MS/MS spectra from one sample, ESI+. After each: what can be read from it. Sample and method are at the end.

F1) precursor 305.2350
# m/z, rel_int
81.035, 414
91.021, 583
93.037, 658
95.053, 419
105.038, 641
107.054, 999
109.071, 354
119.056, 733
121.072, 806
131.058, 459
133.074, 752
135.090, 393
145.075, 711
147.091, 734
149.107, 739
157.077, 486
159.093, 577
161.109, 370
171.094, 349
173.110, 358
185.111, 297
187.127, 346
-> Low-mass fragments fit 149.107 C9H13N2+. Formula: undetermined. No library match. Observed at 5.2 min.

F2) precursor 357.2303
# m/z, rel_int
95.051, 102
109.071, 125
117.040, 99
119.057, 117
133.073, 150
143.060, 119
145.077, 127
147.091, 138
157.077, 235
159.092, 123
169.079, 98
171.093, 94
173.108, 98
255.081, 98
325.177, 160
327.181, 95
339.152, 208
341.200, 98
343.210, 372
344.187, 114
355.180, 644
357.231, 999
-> Formula: undetermined. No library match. Observed at 5.2 min.

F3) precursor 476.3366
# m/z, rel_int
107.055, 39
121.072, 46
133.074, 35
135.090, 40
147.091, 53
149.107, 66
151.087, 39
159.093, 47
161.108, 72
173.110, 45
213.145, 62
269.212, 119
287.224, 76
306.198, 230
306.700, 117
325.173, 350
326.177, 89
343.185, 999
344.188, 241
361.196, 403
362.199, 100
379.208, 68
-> Low-mass fragments fit 149.107 C9H13N2+. Formula: undetermined. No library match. Observed at 5.3 min.

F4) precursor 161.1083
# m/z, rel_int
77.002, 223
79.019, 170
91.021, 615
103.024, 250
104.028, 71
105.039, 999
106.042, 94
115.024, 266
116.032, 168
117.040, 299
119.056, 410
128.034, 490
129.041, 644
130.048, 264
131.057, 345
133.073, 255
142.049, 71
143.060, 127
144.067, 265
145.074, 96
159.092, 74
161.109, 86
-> Formula: undetermined. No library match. Observed at 5.3 min.

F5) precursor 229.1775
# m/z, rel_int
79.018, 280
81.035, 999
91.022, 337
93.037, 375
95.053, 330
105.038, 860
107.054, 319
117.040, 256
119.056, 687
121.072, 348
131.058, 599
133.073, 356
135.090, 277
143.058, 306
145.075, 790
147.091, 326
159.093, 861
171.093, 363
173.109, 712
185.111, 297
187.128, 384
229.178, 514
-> Formula: undetermined. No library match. Observed at 5.4 min.

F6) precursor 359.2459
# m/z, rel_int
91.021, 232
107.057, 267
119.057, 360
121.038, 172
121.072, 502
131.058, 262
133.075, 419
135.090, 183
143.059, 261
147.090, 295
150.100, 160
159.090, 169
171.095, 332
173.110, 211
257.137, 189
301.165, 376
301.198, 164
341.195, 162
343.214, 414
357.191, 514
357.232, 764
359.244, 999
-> Formula: undetermined. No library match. Observed at 5.5 min.

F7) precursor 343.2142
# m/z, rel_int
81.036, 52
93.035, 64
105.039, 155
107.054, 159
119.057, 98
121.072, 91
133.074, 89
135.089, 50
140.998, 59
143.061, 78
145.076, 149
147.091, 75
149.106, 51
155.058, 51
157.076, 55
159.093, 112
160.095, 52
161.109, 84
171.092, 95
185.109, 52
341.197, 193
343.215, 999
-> Low-mass fragments fit 171.092 C11H11N2+, 157.076 C10H9N2+, 145.076 C9H9N2+. Formula: undetermined. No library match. Observed at 5.5 min.

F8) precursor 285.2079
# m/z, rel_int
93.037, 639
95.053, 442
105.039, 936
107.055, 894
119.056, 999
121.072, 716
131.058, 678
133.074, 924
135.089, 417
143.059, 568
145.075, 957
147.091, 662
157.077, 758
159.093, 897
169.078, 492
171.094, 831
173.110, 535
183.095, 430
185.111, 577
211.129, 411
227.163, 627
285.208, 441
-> Formula: undetermined. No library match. Observed at 5.6 min.

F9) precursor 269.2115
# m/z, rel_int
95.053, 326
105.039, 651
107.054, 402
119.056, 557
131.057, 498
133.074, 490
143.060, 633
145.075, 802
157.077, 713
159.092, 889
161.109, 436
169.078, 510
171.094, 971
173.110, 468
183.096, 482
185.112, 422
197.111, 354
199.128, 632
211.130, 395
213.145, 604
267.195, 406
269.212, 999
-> Formula: undetermined. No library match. Observed at 5.6 min.

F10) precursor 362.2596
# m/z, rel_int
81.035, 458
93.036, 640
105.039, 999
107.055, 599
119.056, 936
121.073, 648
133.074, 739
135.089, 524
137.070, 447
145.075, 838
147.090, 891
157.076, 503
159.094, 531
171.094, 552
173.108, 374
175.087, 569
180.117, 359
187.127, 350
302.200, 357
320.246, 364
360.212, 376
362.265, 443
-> Low-mass fragments fit 157.076 C10H9N2+, 145.075 C9H9N2+. Formula: undetermined. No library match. Observed at 5.6 min.

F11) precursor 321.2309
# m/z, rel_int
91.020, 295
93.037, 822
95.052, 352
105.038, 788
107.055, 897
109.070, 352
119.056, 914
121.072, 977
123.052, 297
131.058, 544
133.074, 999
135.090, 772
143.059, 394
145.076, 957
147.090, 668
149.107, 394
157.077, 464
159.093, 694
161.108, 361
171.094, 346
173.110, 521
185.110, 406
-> Low-mass fragments fit 149.107 C9H13N2+, 145.076 C9H9N2+. Formula: undetermined. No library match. Observed at 5.6 min.

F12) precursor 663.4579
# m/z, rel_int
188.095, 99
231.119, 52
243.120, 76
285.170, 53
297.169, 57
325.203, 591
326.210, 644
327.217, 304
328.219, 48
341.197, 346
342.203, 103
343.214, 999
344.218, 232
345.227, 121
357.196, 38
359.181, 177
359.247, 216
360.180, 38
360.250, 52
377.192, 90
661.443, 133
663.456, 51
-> Formula candidates: C37H63N2O8+ (score 0.10, explains 90%). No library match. Observed at 5.6 min.

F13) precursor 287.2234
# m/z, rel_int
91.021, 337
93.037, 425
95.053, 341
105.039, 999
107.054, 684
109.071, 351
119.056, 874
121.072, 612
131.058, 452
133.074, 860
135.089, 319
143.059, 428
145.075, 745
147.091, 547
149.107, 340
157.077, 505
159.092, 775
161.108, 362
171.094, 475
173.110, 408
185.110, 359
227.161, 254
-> Low-mass fragments fit 149.107 C9H13N2+. Formula: undetermined. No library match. Observed at 5.7 min.

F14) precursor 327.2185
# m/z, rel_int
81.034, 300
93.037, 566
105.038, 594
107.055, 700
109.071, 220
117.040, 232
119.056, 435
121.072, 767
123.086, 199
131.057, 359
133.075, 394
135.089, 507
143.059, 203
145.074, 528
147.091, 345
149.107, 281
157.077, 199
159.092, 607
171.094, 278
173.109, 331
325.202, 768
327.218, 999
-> Ion formula probably C19H27N4O+. A better scan would help confirm this. Some main peaks are unassigned, so the spectrum may be mixed. Observed at 5.7 min.

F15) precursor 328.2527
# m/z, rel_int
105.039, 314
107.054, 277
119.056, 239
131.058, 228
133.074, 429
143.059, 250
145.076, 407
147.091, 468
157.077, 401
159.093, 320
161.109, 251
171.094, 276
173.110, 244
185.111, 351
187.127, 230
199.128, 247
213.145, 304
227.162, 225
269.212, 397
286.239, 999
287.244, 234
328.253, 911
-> Formula: undetermined. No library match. Observed at 5.8 min.

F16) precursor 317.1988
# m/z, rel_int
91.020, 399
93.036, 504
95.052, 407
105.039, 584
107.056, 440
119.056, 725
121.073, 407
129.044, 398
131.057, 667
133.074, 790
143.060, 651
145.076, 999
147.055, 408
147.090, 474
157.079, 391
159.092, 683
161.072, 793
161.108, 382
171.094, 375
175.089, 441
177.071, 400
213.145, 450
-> Low-mass fragments fit 145.076 C9H9N2+, 143.060 C9H7N2+. Formula: undetermined. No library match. Observed at 5.8 min.

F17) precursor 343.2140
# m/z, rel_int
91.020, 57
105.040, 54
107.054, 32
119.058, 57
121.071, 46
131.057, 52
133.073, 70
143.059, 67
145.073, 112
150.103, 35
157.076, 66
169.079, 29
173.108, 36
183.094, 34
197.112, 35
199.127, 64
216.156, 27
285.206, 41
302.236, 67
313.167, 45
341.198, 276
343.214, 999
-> Low-mass fragments fit 157.076 C10H9N2+, 150.103 C8H12N3+. Formula: undetermined. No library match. Observed at 5.8 min.

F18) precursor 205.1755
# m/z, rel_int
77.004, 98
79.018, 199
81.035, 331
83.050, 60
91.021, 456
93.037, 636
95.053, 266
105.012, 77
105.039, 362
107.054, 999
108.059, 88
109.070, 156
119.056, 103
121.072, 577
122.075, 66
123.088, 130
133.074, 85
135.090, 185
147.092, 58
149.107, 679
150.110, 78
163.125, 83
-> Formula: undetermined. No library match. Observed at 5.9 min.

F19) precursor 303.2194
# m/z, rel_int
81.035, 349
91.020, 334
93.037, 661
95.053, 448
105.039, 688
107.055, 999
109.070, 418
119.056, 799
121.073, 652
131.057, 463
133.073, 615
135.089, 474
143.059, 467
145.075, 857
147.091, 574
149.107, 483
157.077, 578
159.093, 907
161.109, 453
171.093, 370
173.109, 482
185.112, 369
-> Low-mass fragments fit 149.107 C9H13N2+. Formula: undetermined. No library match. Observed at 5.9 min.

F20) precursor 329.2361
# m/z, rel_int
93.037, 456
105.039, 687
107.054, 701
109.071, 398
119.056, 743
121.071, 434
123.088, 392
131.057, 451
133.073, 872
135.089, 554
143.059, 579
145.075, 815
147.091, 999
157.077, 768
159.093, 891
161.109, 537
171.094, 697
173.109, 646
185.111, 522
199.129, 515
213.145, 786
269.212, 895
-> Low-mass fragments fit 157.077 C10H9N2+. Formula: undetermined. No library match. Observed at 6.0 min.

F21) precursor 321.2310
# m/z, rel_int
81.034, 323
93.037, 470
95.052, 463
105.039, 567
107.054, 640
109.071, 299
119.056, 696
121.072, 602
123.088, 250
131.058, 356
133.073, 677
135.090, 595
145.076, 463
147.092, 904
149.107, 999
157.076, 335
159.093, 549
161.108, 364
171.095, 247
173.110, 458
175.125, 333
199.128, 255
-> Low-mass fragments fit 157.076 C10H9N2+, 145.076 C9H9N2+. Formula: undetermined. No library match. Observed at 6.0 min.

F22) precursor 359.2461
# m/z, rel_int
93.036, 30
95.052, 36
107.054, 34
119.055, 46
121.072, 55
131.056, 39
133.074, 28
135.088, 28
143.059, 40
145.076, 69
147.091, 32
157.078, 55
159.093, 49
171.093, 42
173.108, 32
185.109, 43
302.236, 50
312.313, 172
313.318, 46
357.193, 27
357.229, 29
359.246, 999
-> Low-mass fragments fit 145.076 C9H9N2+. Formula: undetermined. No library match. Observed at 6.0 min.

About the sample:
Organism: Sarcophyton trocheliophorum
Mass spectrometer: maXis
Preparation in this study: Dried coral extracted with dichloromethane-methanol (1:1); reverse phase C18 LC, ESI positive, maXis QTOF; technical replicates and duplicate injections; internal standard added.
Setting: West Channel
Extract: dichloromethane-methanol (1:1)
Material: soft coral crude extract
Latitude and longitude as deposited: 7.54 N, 134.47 E
Method: C18 reverse phase, ESI positive, maXis
Project: Sarcophyton coral samples from Palau
